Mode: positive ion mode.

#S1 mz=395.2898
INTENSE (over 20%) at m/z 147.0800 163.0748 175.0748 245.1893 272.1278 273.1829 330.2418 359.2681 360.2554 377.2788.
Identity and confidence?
Likely formula C22H38N2O4 ([M+H]+, ion C22H39N2O4+). A better scan would help confirm this. Observed at 293 s.
Fragment ions: 377.2788 C22H37N2O3+ (H2O lost); 360.2554 C22H34NO3+ (H2O + NH3 lost); 359.2681 C22H35N2O2+ (2 H2O lost); 330.2418 C21H32NO2+ (CH7NO2 lost); 245.1893 C17H25O+; 175.0748 C11H11O2+; 163.0748 C10H11O2+; 147.0800 C10H11O+

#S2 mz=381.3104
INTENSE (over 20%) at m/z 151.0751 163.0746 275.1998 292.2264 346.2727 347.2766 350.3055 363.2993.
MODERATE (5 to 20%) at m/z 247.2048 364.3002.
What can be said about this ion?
Best ion formula, uncertain: C22H41N2O3+. Observed at 315 s.
Fragment ions: 363.2993 C22H39N2O2+ (H2O lost); 346.2727 C22H36NO2+ (H2O + NH3 lost); 292.2264 C18H30NO2+ (C4H11NO lost); 247.2048 C17H27O+; 163.0746 C10H11O2+; 151.0751 C9H11O2+

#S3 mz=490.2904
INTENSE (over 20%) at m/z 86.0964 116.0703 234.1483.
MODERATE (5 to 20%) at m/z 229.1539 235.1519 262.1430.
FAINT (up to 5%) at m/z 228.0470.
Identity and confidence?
Fragments with one fitting formula: 116.0703 C5H10NO2+, 86.0964 C5H12N+. Candidate ion formulas, none certain: C22H46NNaO7P+ 0.18. Observed at 295 s.

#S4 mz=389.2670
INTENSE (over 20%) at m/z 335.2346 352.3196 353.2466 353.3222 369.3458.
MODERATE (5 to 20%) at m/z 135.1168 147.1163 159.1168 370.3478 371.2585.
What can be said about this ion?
Composition C24H37O4+; not identified further. Class: Steroids and steroid derivatives. Observed at 334 s.
Fragment ions: 371.2585 C24H35O3+ (H2O lost); 353.2466 C24H33O2+ (2 H2O lost); 335.2346 C24H31O+ (3 H2O lost); 159.1168 C12H15+; 147.1163 C11H15+; 135.1168 C10H15+

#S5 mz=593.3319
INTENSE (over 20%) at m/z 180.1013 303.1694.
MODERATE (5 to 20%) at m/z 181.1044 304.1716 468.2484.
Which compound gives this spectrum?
[M+H]+ of C33H44N4O6; best candidate, uncertain: Urobilinogen, CCC1=C(C)C(Cc2[nH]c(Cc3[nH]c(CC4NC(=O)C(C)=C4CC)c(C)c3CCC(=O)O)c(CCC(=O)O)c2C)NC1=O. Class: Tetrapyrroles and derivatives. Observed at 317 s.
Chance of each structure for C33H44N4O6 [M+H]+: Urobilinogen, CCC1=C(C)C(Cc2[nH]c(Cc3[nH]c(CC4NC(=O)C(C)=C4CC)c(C)c3CCC(=O)O)c(CCC(=O)O)c2C)NC1=O (65%); CCC1=C(C)C(Cc2[nH]c(Cc3[nH]c(CC4NC(=O)C(CC)=C4C)c(C)c3CCC(=O)O)c(CCC(=O)O)c2C)NC1=O (6%); none of these (29%)
Fragment ions: 303.1694 C17H23N2O3+; 180.1013 C10H14NO2+

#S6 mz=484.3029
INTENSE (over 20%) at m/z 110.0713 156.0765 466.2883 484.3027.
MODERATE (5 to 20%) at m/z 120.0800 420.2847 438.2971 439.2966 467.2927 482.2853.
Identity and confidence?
Neutral losses: CH2O2 to 438.2971, CH2O2 + H2O to 420.2847. Candidate ion formulas, none certain: C24H42N3O7+ 0.16. Observed at 237 s.

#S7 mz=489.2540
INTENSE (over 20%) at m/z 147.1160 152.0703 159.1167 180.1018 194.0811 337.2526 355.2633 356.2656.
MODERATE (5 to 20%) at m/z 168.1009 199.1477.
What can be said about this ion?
Likely formula C24H40O8S ([M+H]+, ion C24H41O8S+). Class: Steroids and steroid derivatives. Observed at 278 s.
Fragment ions: 355.2633 C21H39O2S+; 337.2526 C21H37OS+; 199.1477 C15H19+; 159.1167 C12H15+; 147.1160 C11H15+

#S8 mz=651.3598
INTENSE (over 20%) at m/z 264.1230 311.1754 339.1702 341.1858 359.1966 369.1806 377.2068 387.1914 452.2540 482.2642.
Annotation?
Likely formula C32H50N4O10 ([M+H]+, ion C32H51N4O10+). A better scan would help confirm this. Observed at 235 s.
Chance of each structure for C32H50N4O10 [M+H]+: CC(C)CC(NC(=O)C(Cc1ccccc1)NCC(=O)C(O)C(O)C(O)CO)C(=O)NC(CC(C)C)C(=O)N1CCCC1C(=O)O (in silico) (14%); none of these (86%)
Fragment ions: 387.1914 C21H27N2O5+; 377.2068 C20H29N2O5+; 369.1806 C21H25N2O4+; 359.1966 C20H27N2O4+; 264.1230 C14H18NO4+

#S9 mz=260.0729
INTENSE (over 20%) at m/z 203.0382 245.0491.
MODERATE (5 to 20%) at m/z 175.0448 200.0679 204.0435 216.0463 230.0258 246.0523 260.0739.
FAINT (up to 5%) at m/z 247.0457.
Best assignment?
Likely formula C14H13NO2S ([M+H]+, ion C14H14NO2S+). Observed at 358 s.
Fragment ions: 260.0739 C14H14NO2S+ (precursor); 230.0258 C12H8NO2S+ (C2H6 lost); 216.0463 C12H10NOS+ (C2H4O lost); 200.0679 C12H10NO2+ (C2H4S lost)

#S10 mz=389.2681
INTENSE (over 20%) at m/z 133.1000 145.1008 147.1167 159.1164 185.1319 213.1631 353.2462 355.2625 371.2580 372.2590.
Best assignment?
Tentatively 2b-Hydroxycholate, CC(CCC(=O)O)C1CCC2C3C(O)CC4CC(O)C(O)CC4(C)C3CC(O)C12C or a related isomer (C24H40O6, [M+H-2H2O]+). Class: Steroids and steroid derivatives. Observed at 282 s.
Fragment ions: 371.2580 C24H35O3+ (H2O lost); 353.2462 C24H33O2+ (2 H2O lost); 213.1631 C16H21+; 185.1319 C14H17+; 159.1164 C12H15+; 147.1167 C11H15+; 145.1008 C11H13+; 133.1000 C10H13+

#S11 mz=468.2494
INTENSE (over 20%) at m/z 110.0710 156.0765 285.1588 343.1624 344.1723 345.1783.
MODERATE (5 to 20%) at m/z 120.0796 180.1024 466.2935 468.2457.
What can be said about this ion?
Candidate ion formulas, none certain: C26H34N3O5+ 0.15. Observed at 244 s.

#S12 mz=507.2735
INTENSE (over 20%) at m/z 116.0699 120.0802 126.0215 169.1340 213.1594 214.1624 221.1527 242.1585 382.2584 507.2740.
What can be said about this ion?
Fragments with one fitting formula: 116.0699 C5H10NO2+. Observed at 248 s.

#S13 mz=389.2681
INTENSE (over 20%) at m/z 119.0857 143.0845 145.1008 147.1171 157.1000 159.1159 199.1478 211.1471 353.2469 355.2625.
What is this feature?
Tentatively CC(CCC(=O)O)C1CCC2C3C(=O)C(O)C4CC(O)CCC4(C)C3CCC12C or a related isomer (C24H38O5, [M+H-H2O]+). Class: Steroids and steroid derivatives. Observed at 283 s.
Chance of each structure: 3,12-Diketocholanic acid, CC(CCC(=O)O)C1CCC2C3CCC4CC(=O)CCC4(C)C3CC(=O)C12C as [M+H]+ (27%); CC(CCC(=O)O)C1CCC2C3C(=O)C(O)C4CC(O)CCC4(C)C3CCC12C as [M+H-H2O]+ (6%); 7-Ketodeoxycholic acid, CC(CCC(=O)O)C1CCC2C3C(=O)CC4CC(O)CCC4(C)C3CC(O)C12C as [M+H-H2O]+ (4%); 3,7-Diketocholanic acid, CC(CCC(=O)O)C1CCC2C3C(=O)CC4CC(=O)CCC4(C)C3CCC12C as [M+H]+ (3%); CC(CCC(=O)O)C1CCC2C3C(=O)CC4CC(O)CCC4(C)C3C(O)CC12C as [M+H-H2O]+ (3%); none of these (57%)
Fragment ions: 353.2469 C24H33O2+ (2 H2O lost); 211.1471 C16H19+; 199.1478 C15H19+; 159.1159 C12H15+; 157.1000 C12H13+; 147.1171 C11H15+; 145.1008 C11H13+; 143.0845 C11H11+; 119.0857 C9H11+

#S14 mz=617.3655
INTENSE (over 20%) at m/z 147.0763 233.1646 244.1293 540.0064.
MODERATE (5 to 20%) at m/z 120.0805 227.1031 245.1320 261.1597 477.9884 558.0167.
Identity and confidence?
Likely formula C31H48N6O7 ([M+H]+, ion C31H49N6O7+). Class: Polypeptides. Observed at 220 s.
Fragment ions: 261.1597 C15H21N2O2+; 244.1293 C10H18N3O4+; 233.1646 C14H21N2O+; 147.0763 C5H11N2O3+

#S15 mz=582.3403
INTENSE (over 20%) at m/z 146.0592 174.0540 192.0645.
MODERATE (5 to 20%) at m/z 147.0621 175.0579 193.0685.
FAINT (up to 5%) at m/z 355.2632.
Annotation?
Candidate ion formulas, none certain: C34H48NO7+ 0.32. Observed at 348 s.

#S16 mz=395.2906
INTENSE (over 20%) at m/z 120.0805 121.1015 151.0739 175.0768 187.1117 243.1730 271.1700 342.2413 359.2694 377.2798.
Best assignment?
Likely formula C22H38N2O4 ([M+H]+, ion C22H39N2O4+). Observed at 232 s.
Chance of each structure for C22H38N2O4 [M+H]+: CCCCCC(O)C=CC1C(O)CC(=O)C1CC=CCC(=O)NCCCCN (in silico) (10%); none of these (90%)
Fragment ions: 377.2798 C22H37N2O3+ (H2O lost); 359.2694 C22H35N2O2+ (2 H2O lost); 342.2413 C22H32NO2+ (2 H2O + NH3 lost); 187.1117 C13H15O+; 151.0739 C9H11O2+; 121.1015 C9H13+

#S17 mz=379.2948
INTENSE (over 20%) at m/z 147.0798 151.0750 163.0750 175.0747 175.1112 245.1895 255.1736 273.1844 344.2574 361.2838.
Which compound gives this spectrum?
Best ion formula, uncertain: C22H39N2O3+. Observed at 297 s.
Fragment ions: 361.2838 C22H37N2O2+ (H2O lost); 344.2574 C22H34NO2+ (H2O + NH3 lost); 245.1895 C17H25O+; 175.1112 C12H15O+; 175.0747 C11H11O2+; 163.0750 C10H11O2+; 151.0750 C9H11O2+; 147.0798 C10H11O+

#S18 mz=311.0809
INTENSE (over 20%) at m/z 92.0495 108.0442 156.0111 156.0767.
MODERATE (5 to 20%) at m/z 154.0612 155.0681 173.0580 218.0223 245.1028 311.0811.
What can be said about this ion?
[M+H]+ of C12H14N4O4S, probably Sulfadimethoxine, COc1cc(NS(=O)(=O)c2ccc(N)cc2)nc(OC)n1. Class: Benzene and substituted derivatives. Observed at 243 s.
Chance of each structure for C12H14N4O4S [M+H]+: Sulfadimethoxine, COc1cc(NS(=O)(=O)c2ccc(N)cc2)nc(OC)n1 (79%); sulphamoprine, COc1cc(OC)nc(NS(=O)(=O)c2ccc(N)cc2)n1 (9%); Sulfadoxine, COc1ncnc(NS(=O)(=O)c2ccc(N)cc2)c1OC (5%); none of these (7%)
Fragment ions: 311.0811 C12H15N4O4S+ (precursor); 245.1028 C12H13N4O2+ (H2O2S lost); 218.0223 C6H8N3O4S+ from *S(=O)(=O)Nc1cc(OC)nc(OC)n1; 156.0767 C6H10N3O2+ from *Nc1cc(OC)nc(OC)n1; 156.0111 C6H6NO2S+ from *S(=O)(=O)c1ccc(N)cc1; 154.0612 C6H8N3O2+ from *Nc1cc(OC)nc(OC)n1; 108.0442 C6H6NO+; 92.0495 C6H6N+ from *c1ccc(N)cc1

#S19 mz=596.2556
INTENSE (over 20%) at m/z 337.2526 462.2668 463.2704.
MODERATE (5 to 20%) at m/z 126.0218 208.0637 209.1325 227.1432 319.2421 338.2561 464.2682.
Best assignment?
Tentatively 3-Sulfocholyltaurine, CC(CCC(=O)NCCS(=O)(=O)O)C1CCC2C3C(O)CC4CC(OS(=O)(=O)O)CCC4(C)C3CC(O)C12C or a related isomer (C26H45NO10S2, [M+H]+). Class: Steroids and steroid derivatives. Observed at 243 s.
Chance of each structure for C26H45NO10S2 [M+H]+: 3-Sulfocholyltaurine, CC(CCC(=O)NCCS(=O)(=O)O)C1CCC2C3C(O)CC4CC(OS(=O)(=O)O)CCC4(C)C3CC(O)C12C (40%); CC(CCC(=O)NCCS(=O)(=O)O)C1CCC2C3C(OS(=O)(=O)O)CC4CC(O)CCC4(C)C3CC(O)C12C (13%); CC(CCC(=O)NCCS(=O)(=O)O)C1CCC2C3C(OS(=O)(=O)O)C(O)C4CC(O)CCC4(C)C3CCC12C (6%); none of these (41%)
Fragment ions: 464.2682 C22H42NO7S+; 227.1432 C16H19O+; 209.1325 C16H17+; 208.0637 C7H14NO4S+; 126.0218 C2H8NO3S+

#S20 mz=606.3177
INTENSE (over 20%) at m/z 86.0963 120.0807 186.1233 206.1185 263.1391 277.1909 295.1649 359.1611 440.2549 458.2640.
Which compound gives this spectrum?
Fragments with one fitting formula: 86.0963 C5H12N+. Observed at 250 s.

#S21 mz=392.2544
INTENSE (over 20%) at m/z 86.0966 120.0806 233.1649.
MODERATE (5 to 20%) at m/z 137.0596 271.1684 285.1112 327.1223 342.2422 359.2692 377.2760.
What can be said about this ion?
Likely formula C21H33N3O4 ([M+H]+, ion C21H34N3O4+). Observed at 237 s.
Chance of each structure for C21H33N3O4 [M+H]+: Phe-Ile-Ile, CCC(C)C(NC(=O)C(NC(=O)C(N)Cc1ccccc1)C(C)CC)C(=O)O (15%); Phe-Ile-Leu, CCC(C)C(NC(=O)C(N)Cc1ccccc1)C(=O)NC(CC(C)C)C(=O)O (13%); Leu-Phe-Leu, CC(C)CC(N)C(=O)NC(Cc1ccccc1)C(=O)NC(CC(C)C)C(=O)O (12%); Phe-Leu-Leu, CC(C)CC(NC(=O)C(CC(C)C)NC(=O)C(N)Cc1ccccc1)C(=O)O (7%); Phe-Leu-Ile, CCC(C)C(NC(=O)C(CC(C)C)NC(=O)C(N)Cc1ccccc1)C(=O)O (6%); none of these (47%)
Fragment ions: 271.1684 C18H23O2+; 233.1649 C14H21N2O+; 137.0596 C8H9O2+; 86.0966 C5H12N+

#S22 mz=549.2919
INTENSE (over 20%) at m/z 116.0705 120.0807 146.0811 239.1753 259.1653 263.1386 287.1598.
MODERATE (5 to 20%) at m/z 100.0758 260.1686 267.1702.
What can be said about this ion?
Fragments with one fitting formula: 116.0705 C5H10NO2+. Observed at 220 s.

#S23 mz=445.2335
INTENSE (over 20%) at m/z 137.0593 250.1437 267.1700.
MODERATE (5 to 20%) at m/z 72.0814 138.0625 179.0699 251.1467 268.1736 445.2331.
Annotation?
[M+H]+ of C24H32N2O6; best candidate, uncertain: JBIR-94, COc1cc(CCC(=O)NCCCCNC(=O)CCc2ccc(O)c(OC)c2)ccc1O. Class: Phenols. Observed at 233 s.
Chance of each structure for C24H32N2O6 [M+H]+: JBIR-94, COc1cc(CCC(=O)NCCCCNC(=O)CCc2ccc(O)c(OC)c2)ccc1O (67%); none of these (33%)
Fragment ions: 445.2331 C24H33N2O6+ (precursor); 267.1700 C14H23N2O3+; 250.1437 C14H20NO3+; 179.0699 C10H11O3+; 137.0593 C8H9O2+; 72.0814 C4H10N+

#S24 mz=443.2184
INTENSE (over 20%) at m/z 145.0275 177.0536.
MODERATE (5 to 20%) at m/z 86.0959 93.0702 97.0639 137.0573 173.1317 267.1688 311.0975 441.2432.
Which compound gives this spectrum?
Best ion formula, uncertain: C24H31N2O6+. A better scan would help confirm this. Observed at 247 s.
Fragment ions: 267.1688 C14H23N2O3+; 177.0536 C10H9O3+; 173.1317 C13H17+; 145.0275 C9H5O2+; 97.0639 C6H9O+; 93.0702 C7H9+; 86.0959 C5H12N+

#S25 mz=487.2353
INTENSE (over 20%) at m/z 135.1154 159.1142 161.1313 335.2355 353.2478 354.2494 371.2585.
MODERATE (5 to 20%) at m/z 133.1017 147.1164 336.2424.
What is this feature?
Likely formula C24H38O8S ([M+H]+, ion C24H39O8S+). Class: Steroids and steroid derivatives. Observed at 284 s.
Chance of each structure for C24H38O8S [M+H]+: CC(CCC(=O)O)C1CCC2C3C(=O)C(O)C4CC(OS(=O)(=O)O)CCC4(C)C3CCC12C (in silico) (6%); CC(CCC(=O)O)C1CCC2C3C(=O)C(OS(=O)(=O)O)C4CC(O)CCC4(C)C3CCC12C (in silico) (4%); none of these (90%)
Fragment ions: 371.2585 C21H39O3S+; 353.2478 C21H37O2S+; 161.1313 C12H17+; 147.1164 C11H15+; 135.1154 C10H15+; 133.1017 C10H13+

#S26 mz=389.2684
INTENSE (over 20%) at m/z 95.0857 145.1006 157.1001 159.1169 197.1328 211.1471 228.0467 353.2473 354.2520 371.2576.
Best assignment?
Likely CC(CCC(=O)O)C1CCC2C3C(O)C(O)C4CC(O)CCC4(C)C3CC(O)C12C or a close isomer (C24H40O6, [M+H-2H2O]+). Class: Steroids and steroid derivatives. Observed at 264 s.
Chance of each structure: 3beta,7alpha,12alpha-Trihydroxychol-5-en-24-oic Acid, CC(CCC(=O)O)C1CCC2C3C(O)C=C4CC(O)CCC4(C)C3CC(O)C12C as [M+H-H2O]+ (11%); CC(CCC(=O)O)C1CCC2C3C(O)C(O)C4CC(O)CCC4(C)C3CC(O)C12C as [M+H-2H2O]+ (5%); CC(CCC(=O)O)C1CCC2C3C(=O)C(O)C4CC(O)CCC4(C)C3CCC12C as [M+H-H2O]+ (4%); none of these (80%)
Fragment ions: 371.2576 C24H35O3+ (H2O lost); 353.2473 C24H33O2+ (2 H2O lost); 211.1471 C16H19+; 197.1328 C15H17+; 159.1169 C12H15+; 157.1001 C12H13+; 145.1006 C11H13+; 95.0857 C7H11+

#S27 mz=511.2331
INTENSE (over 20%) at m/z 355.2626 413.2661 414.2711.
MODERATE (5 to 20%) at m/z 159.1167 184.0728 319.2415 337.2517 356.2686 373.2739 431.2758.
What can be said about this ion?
Likely formula C24H40O8S ([M+Na]+, ion C24H40NaO8S+). Observed at 276 s.

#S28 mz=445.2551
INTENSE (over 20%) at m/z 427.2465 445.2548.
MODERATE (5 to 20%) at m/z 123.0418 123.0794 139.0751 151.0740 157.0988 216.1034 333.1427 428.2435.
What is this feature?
Neutral losses: H2O to 427.2465. Observed at 315 s.

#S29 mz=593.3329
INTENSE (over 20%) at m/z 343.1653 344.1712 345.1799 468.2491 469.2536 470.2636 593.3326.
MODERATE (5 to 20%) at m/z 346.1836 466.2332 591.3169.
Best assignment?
Likely formula C33H44N4O6 ([M+H]+, ion C33H45N4O6+). Class: Tetrapyrroles and derivatives. Observed at 256 s.
Chance of each structure for C33H44N4O6 [M+H]+: CCC1=C(C)C(=O)NC1CC1=NC(=Cc2[nH]c(CC3NC(=O)C(CC)C3C)c(C)c2CCC(=O)O)C(CCC(=O)O)=C1C (in silico) (12%); CCC=C(C)C(Cc1[nH]c(C=C2N=C(CC3NC(=O)C(C)=C3CC)C(C)=C2CCC(=O)O)c(CCC(=O)O)c1C)NC=O (4%); none of these (84%)
Fragment ions: 593.3326 C33H45N4O6+ (precursor); 345.1799 C19H25N2O4+

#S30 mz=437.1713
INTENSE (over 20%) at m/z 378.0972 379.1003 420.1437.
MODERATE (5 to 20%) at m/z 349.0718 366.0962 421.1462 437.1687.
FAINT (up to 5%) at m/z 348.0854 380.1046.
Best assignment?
Neutral losses: NH3 to 420.1437, C3H9N to 378.0972. Candidate ion formulas, none certain: C24H25N2O6+ 0.42. Observed at 234 s.

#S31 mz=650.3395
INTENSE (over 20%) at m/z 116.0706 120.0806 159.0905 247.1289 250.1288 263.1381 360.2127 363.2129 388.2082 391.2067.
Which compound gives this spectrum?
Likely formula C31H47N5O10 ([M+H]+, ion C31H48N5O10+). Observed at 226 s.
Fragment ions: 263.1381 C14H19N2O3+; 247.1289 C10H19N2O5+; 159.0905 C10H11N2+; 116.0706 C5H10NO2+

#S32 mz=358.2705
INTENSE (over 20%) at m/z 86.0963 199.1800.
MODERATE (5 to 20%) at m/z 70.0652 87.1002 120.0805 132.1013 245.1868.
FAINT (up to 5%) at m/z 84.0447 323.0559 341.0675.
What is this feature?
Likely formula C18H35N3O4 ([M+H]+, ion C18H36N3O4+). Observed at 224 s.
Chance of each structure for C18H35N3O4 [M+H]+: Leu-leu-leu, CC(C)CC(N)C(=O)NC(CC(C)C)C(=O)NC(CC(C)C)C(=O)O (15%); Ile-Ile-Ile, CCC(C)C(N)C(=O)NC(C(=O)NC(C(=O)O)C(C)CC)C(C)CC (4%); none of these (81%)
Fragment ions: 199.1800 C11H23N2O+; 132.1013 C6H14NO2+; 86.0963 C5H12N+; 84.0447 C4H6NO+; 70.0652 C4H8N+

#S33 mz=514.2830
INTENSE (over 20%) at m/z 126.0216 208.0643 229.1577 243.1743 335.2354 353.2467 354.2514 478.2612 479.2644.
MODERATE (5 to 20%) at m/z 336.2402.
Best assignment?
[M+H]+ of C26H43NO7S; best candidate, uncertain: 7-oxo-taurodeoxycholate, CC(CCC(=O)NCCS(=O)(=O)O)C1CCC2C3C(=O)CC4CC(O)CCC4(C)C3CC(O)C12C. Observed at 258 s.
Chance of each structure for C26H43NO7S [M+H]+: 7-oxo-taurodeoxycholate, CC(CCC(=O)NCCS(=O)(=O)O)C1CCC2C3C(=O)CC4CC(O)CCC4(C)C3CC(O)C12C (62%); none of these (38%)
Fragment ions: 478.2612 C26H40NO5S+ (2 H2O lost); 335.2354 C24H31O+; 243.1743 C17H23O+; 229.1577 C16H21O+; 208.0643 C7H14NO4S+; 126.0216 C2H8NO3S+

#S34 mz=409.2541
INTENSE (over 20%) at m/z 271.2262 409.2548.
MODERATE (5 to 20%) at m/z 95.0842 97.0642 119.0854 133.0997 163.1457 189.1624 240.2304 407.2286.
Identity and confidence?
Best ion formula, uncertain: C23H37O6+. A better scan would help confirm this. Observed at 337 s.
Chance of each structure for C23H36O6 [M+H]+: Mevinic acid, CCC(C)C(=O)OC1CCC=C2C=CC(C)C(CCC(O)CC(O)CC(=O)O)C21 (15%); none of these (85%)
Fragment ions: 409.2548 C23H37O6+ (precursor); 271.2262 C16H31O3+; 189.1624 C14H21+; 133.0997 C10H13+; 119.0854 C9H11+; 97.0642 C6H9O+; 95.0842 C7H11+

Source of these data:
Species: Mus musculus
Instrument: maXis
Study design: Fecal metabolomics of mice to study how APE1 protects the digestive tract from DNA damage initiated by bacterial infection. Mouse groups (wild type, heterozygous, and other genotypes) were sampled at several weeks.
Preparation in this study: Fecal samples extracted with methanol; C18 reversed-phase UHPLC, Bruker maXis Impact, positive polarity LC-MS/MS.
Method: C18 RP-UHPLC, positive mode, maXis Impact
Extract: methanol
Material: feces
Project: SEED Mouse Fecal
Keywords: mouse, fecal, SEED
Accession: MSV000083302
